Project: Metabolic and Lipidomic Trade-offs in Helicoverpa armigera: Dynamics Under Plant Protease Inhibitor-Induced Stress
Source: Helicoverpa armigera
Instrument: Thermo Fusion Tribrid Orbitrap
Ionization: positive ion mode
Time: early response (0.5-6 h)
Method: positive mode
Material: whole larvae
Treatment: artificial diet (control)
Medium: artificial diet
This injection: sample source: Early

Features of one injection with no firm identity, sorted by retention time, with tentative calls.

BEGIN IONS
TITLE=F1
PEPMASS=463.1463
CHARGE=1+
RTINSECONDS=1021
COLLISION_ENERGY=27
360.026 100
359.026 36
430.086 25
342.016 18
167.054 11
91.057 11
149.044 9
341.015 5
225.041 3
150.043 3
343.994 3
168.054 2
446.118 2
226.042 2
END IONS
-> Likely siloxane background ion.

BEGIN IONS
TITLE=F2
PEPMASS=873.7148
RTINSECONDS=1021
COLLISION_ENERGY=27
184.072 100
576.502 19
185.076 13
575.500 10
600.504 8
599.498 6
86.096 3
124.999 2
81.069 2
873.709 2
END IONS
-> Lipid PC 42:1 (C50H98NO8P, [M+H]+); chains and positions are not fixed. The selected precursor is its M+1 isotope peak.

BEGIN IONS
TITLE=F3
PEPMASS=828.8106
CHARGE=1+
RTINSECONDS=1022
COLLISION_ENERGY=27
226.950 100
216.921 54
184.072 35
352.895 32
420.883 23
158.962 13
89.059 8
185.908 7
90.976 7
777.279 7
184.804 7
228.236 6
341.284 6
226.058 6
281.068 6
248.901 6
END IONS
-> Reads as salt cluster ion (C11H11O22ClNa13+).

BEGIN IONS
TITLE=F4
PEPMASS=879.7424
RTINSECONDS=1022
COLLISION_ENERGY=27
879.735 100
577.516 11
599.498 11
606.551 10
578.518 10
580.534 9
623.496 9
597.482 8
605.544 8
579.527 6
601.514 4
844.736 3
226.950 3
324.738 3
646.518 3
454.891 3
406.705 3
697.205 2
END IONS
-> C55H100NaO6+; most likely C55H100O6 as [M+Na]+. No structure assigned. Likely class: Glycerolipids. This scan alone may not settle the call.
Peak assignments: 579.527 C35H72NaO4+; 623.496 C39H68NaO4+; 879.735 C55H100NaO6+ precursor

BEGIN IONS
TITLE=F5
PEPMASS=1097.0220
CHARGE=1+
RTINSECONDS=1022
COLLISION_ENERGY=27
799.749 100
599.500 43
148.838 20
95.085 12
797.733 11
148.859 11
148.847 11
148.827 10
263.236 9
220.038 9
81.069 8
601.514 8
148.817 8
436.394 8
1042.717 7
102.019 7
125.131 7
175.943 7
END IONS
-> Tentative composition C71H134NO6+.
Peak assignments: 81.069 C6H9+; 95.085 C7H11+; 125.131 C9H17+; 263.236 C18H31O+; 797.733 C53H97O4+; 799.749 C53H99O4+

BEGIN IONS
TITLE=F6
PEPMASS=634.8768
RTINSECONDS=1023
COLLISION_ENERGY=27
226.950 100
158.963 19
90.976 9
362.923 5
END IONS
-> Likely inorganic or metal-containing ion.

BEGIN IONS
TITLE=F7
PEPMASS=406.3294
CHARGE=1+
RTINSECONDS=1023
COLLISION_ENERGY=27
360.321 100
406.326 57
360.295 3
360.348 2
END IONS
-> Tentative composition C23H45NNaO3+. This scan alone may not settle the call.
Structure candidates for C23H45NO3 [M+Na]+, most likely first: 0.13 Serinolamide A, CCCCCCCCCCCCCC=CCCC(=O)N(C)C(CO)COC; 0.03 11-(dodecanoylamino)undecanoic acid, CCCCCCCCCCCC(=O)NCCCCCCCCCCC(=O)O; 0.84 something else
Peak assignments: 360.321 C22H43NNaO+ (loss of CH2O2); 406.326 C23H45NNaO3+ precursor

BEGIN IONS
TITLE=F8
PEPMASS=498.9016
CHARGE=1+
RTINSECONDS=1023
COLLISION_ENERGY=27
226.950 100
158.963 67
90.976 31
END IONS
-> Reads as salt cluster ion (C7H3O10F6Na6+).
